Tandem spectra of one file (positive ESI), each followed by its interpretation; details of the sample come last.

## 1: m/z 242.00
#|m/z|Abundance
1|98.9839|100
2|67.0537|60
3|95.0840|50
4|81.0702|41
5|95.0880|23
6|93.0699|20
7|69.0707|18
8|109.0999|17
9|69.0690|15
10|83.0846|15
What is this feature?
No annotation. RT 13.4 min.

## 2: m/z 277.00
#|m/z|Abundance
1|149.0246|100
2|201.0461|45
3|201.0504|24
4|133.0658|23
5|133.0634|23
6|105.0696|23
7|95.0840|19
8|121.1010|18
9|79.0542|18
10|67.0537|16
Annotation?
Low-mass fragments fit 79.0542 C6H7+. RT 13.4 min.

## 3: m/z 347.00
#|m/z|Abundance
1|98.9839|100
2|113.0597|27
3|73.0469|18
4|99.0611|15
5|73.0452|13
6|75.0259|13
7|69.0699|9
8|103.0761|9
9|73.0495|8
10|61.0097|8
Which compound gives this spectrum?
Low-mass fragments fit 113.0597 C6H9O2+, 69.0699 C5H9+. RT 13.4 min.

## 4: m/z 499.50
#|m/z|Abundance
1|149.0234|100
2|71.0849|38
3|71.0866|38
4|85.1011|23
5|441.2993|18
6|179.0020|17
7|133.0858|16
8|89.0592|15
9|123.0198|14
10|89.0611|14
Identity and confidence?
Low-mass fragments fit 133.0858 C6H13O3+, 85.1011 C6H13+. RT 13.4 min.

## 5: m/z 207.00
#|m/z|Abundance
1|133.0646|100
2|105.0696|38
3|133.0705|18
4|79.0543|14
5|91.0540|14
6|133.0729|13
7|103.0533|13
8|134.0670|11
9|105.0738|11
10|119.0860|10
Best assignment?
Not annotated. RT 13.4 min.

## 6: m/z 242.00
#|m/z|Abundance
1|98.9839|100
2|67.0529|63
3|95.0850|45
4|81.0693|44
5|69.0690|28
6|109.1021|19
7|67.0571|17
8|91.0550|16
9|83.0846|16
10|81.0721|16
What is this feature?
Not annotated. RT 13.4 min.

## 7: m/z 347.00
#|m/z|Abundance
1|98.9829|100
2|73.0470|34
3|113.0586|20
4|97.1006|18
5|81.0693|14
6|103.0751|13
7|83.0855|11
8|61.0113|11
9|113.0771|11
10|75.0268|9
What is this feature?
Low-mass fragments fit 103.0751 C5H11O2+, 83.0855 C6H11+. RT 13.4 min.

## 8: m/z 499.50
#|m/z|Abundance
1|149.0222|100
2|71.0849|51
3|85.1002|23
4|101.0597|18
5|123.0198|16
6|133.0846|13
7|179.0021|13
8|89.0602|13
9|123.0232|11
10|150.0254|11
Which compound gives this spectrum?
Low-mass fragments fit 101.0597 C5H9O2+, 89.0602 C4H9O2+. RT 13.4 min.

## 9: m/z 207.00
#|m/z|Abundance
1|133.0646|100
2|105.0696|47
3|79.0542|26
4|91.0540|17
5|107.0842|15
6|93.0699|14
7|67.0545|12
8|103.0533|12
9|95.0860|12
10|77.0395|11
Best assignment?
No confident match or formula. RT 13.4 min.

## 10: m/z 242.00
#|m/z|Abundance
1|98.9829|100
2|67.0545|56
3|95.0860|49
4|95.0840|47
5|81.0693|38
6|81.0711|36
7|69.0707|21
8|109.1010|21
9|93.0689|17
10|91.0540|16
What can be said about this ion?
Unknown. RT 13.4 min.

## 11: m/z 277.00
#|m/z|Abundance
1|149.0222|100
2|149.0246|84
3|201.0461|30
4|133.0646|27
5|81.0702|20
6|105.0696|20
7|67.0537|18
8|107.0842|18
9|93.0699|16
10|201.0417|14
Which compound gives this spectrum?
Low-mass fragments fit 93.0699 C7H9+. RT 13.4 min.

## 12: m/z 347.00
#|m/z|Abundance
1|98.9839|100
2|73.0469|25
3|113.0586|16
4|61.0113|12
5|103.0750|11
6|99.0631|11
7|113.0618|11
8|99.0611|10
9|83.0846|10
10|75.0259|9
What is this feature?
Low-mass fragments fit 103.0750 C5H11O2+. RT 13.4 min.

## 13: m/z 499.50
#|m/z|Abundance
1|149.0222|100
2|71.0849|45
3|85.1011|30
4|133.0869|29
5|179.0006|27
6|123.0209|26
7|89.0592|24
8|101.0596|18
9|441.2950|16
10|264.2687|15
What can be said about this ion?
Low-mass fragments fit 101.0596 C5H9O2+, 85.1011 C6H13+. RT 13.4 min.

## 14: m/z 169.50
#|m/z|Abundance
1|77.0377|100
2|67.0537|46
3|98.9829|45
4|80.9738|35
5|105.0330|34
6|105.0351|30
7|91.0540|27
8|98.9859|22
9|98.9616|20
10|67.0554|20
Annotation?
No annotation. RT 13.4 min.

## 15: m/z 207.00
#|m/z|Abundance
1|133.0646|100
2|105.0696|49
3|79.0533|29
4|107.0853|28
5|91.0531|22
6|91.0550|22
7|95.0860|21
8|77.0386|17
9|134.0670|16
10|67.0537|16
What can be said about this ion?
Unassigned. RT 13.4 min.

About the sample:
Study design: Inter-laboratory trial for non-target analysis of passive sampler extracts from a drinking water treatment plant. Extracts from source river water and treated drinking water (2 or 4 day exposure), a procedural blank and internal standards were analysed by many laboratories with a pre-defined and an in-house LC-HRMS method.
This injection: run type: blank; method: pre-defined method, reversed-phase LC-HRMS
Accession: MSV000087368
